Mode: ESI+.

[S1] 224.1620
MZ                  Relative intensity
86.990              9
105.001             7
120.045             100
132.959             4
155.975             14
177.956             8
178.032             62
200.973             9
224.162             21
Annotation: The ion is C11H23NNaO2+. This ion alone may not settle the call. Eluted at 15.9 min.

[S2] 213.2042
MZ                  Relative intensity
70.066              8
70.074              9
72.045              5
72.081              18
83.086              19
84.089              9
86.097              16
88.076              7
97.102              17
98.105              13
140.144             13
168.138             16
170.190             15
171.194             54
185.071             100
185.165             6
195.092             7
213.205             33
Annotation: The ion is C13H26NO+. What was isolated is the M+1 isotope of that ion. Eluted at 15.8 min.

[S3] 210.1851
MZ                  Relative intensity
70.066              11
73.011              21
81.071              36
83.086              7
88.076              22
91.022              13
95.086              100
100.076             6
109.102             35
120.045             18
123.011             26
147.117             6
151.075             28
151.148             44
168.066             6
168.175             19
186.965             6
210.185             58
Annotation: C13H24NO+; most likely C13H23NO as [M+H]+. No structure assigned. Eluted at 15.9 min.
Peaks: 210.185 = C13H24NO+ precursor | 168.175 = C11H22N+ (loss of C2H2O) | 151.148 = C11H19+ (loss of C2H5NO) | 147.117 = C11H15+ (loss of C2H9NO) | 109.102 = C8H13+ (loss of C5H11NO) | 100.076 = C5H10NO+ (loss of C8H14) | 95.086 = C7H11+ (loss of C6H13NO) | 88.076 = C4H10NO+ (loss of C9H14) | 83.086 = C6H11+ (loss of C7H13NO) | 81.071 = C6H9+ (loss of C7H15NO) | 70.066 = C4H8N+ (loss of C9H16O)

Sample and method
Species: Streptomyces scabies
Acquired on: Q Exactive
Study design: Streptomyces species, including clavulanic acid producers, were grown on solid media and extracted with methanol (M) or PBS. Extracts were compared by untargeted LC-MS/MS to link metabolites to biosynthetic gene clusters. Runs include overexpression and knockout strains versus wild type, several media, environmental samples, media controls and blanks.
Medium: YMS
Genotype: knockout
Extract: methanol
Title: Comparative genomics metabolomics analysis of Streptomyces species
